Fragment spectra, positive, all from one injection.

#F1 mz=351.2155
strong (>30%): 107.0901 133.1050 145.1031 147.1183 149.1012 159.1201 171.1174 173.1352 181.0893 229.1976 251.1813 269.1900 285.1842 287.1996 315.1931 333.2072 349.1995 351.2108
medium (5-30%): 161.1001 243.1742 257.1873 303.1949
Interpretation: Neutral losses: H2O to 333.2072. Small ions: 171.1174 C13H15+, 147.1183 C11H15+. Formula: undetermined. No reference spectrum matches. RT = 4.1 min

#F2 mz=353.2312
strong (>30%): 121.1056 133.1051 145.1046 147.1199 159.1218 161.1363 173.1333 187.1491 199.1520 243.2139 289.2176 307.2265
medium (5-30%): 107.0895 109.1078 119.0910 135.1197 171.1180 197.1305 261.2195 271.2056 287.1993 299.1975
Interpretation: Ion formula C20H33O5+; adduct and structure open. This scan alone may not settle the call. Some main peaks are unassigned, so the spectrum may be mixed. RT = 4.2 min

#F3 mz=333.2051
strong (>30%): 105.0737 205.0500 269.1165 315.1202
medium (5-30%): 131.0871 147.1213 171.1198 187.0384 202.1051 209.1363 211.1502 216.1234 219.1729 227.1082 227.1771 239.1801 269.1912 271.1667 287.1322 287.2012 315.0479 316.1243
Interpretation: C20H29O4+; most likely C20H28O4 as [M+H]+. No structure assigned. Some main peaks are unassigned, so the spectrum may be mixed. RT = 4.2 min

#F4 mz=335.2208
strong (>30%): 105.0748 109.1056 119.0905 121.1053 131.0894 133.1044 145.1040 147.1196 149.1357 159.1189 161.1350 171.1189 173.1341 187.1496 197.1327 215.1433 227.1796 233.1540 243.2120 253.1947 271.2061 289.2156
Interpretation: Ion formula C20H31O4+; adduct and structure open. This scan alone may not settle the call. Some main peaks are unassigned, so the spectrum may be mixed. RT = 4.3 min

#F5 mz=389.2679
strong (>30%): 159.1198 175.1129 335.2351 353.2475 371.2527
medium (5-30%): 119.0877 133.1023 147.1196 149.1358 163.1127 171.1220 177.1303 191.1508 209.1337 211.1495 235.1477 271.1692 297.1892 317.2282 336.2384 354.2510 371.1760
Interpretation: Ion formula C24H37O4+; adduct and structure open. RT = 4.4 min

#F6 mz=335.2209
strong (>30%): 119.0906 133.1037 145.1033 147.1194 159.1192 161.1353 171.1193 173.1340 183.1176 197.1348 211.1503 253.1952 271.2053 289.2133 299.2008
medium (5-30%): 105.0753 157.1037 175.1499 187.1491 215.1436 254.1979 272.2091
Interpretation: Ion formula C20H31O4+; adduct and structure open. Another ion of the same compound would help confirm this. Some main peaks are unassigned, so the spectrum may be mixed. RT = 4.5 min

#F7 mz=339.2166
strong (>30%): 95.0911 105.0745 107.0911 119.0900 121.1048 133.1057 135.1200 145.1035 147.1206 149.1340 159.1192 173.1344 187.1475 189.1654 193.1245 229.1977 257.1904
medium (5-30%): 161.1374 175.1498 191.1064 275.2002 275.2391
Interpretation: Ion formula C19H31O5+; adduct and structure open. This scan alone may not settle the call. RT = 4.6 min

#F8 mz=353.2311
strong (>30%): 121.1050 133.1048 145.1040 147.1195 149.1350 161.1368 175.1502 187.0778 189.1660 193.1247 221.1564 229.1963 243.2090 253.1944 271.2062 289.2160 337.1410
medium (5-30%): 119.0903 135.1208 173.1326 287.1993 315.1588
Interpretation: Best ion formula, uncertain: C20H33O5+. Another ion of the same compound would help confirm this. Some main peaks are unassigned, so the spectrum may be mixed. RT = 4.7 min

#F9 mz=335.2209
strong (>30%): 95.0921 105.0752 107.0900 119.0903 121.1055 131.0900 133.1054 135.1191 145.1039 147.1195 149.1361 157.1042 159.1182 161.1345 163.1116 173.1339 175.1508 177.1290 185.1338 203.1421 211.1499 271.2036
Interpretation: Ion formula C20H31O4+; adduct and structure open. This scan alone may not settle the call. Some main peaks are unassigned, so the spectrum may be mixed. RT = 4.7 min

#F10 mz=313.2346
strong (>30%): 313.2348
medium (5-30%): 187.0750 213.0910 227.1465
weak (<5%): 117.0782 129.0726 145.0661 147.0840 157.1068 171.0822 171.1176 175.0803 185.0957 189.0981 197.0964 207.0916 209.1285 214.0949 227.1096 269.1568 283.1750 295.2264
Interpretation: Neutral losses: H2O to 295.2264. Formula: undetermined. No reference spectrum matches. RT = 4.8 min

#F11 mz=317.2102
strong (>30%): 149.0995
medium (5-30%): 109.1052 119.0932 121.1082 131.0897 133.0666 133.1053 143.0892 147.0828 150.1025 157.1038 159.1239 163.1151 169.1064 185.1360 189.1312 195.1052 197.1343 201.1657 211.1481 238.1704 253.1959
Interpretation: C20H29O3+; most likely C20H28O3 as [M+H]+. No structure assigned. Some main peaks are unassigned, so the spectrum may be mixed. RT = 5.0 min

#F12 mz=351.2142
strong (>30%): 207.1006 [C10H16NaO3+ (loss of C8H16O2)] 263.1233
medium (5-30%): 163.1111 [C9H16NaO+ (loss of C9H16O4)] 165.0448 175.1464 205.1187 208.1040 221.1150 [C11H18NaO3+ (loss of C7H14O2)] 222.1253 259.0830 264.1289 317.2059
weak (<5%): 95.0922 115.0573 119.0891 135.0802 [C9H11O+] 171.1152 177.0893 [C9H14NaO2+ (loss of C9H18O3)] 206.1248 247.0932 291.1583 349.1951
Interpretation: C18H32NaO5+; most likely C18H32O5 as [M+Na]+. No structure assigned. This scan alone may not settle the call. RT = 5.2 min

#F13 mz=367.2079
strong (>30%): 207.1005 [C10H16NaO3+ (loss of C8H16O3)]
medium (5-30%): 205.1215 [C11H18NaO2+ (loss of C7H14O4)] 208.1047 221.1148 [C11H18NaO3+ (loss of C7H14O3)] 224.1286 242.1390 333.2023
weak (<5%): 170.1203 225.1329 279.1191
Interpretation: A weak lead: FA 18:2;O4, C18H32O6, [M+Na]+. RT = 5.3 min

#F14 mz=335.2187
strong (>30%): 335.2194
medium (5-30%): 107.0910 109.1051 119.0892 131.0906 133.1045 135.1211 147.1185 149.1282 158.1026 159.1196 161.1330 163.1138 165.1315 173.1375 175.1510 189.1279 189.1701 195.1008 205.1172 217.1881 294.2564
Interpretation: Best ion formula, uncertain: C18H32NaO4+. RT = 5.4 min

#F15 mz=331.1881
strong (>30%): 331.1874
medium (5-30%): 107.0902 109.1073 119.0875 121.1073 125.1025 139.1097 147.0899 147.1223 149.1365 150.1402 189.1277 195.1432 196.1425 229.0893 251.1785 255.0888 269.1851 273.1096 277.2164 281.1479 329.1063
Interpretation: Best ion formula, uncertain: C18H28NaO4+. This scan alone may not settle the call. RT = 5.5 min

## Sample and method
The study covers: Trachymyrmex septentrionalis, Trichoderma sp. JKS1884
MS platform: maXis
This injection: material: fungus garden; time: day 4; treatment: untreated (dry); extract: dichloromethane:methanol 2:1
Study: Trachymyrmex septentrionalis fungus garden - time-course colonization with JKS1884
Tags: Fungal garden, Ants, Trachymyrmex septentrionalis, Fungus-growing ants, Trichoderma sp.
